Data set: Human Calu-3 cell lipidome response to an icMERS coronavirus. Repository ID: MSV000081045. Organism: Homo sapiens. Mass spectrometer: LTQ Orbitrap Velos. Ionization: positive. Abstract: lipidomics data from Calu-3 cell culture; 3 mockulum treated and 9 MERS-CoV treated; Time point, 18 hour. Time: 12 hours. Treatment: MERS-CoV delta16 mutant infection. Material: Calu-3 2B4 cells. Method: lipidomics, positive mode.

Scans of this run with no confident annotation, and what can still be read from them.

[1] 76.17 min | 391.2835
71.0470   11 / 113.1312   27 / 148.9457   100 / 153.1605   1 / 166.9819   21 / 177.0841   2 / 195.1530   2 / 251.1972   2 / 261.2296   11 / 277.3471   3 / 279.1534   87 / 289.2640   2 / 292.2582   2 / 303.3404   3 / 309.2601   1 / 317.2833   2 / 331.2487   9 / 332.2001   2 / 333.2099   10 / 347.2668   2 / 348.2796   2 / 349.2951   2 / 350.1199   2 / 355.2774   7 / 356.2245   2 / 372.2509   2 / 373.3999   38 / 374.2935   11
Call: Ion formula probably C24H39O4+. Some main peaks are unassigned, so the spectrum may be mixed.

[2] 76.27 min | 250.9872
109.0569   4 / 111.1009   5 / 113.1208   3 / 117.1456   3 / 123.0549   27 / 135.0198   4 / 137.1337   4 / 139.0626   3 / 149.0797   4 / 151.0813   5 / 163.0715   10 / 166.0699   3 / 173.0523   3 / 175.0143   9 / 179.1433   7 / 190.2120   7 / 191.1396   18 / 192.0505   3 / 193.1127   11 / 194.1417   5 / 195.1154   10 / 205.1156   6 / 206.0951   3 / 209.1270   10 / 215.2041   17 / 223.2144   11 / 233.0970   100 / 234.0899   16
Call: Reads as inorganic or metal-containing ion. A better scan would help confirm this. Estimated probability 0.78.

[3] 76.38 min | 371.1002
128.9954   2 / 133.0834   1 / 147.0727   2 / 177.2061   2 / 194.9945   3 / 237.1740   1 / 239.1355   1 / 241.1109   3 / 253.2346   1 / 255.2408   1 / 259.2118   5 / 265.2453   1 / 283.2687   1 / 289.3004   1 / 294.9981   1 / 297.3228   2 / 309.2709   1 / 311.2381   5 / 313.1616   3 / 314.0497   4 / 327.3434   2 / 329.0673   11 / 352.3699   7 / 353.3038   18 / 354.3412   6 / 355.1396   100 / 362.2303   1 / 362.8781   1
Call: Reads as siloxane background ion. A better scan would help confirm this. Estimated probability 0.93.
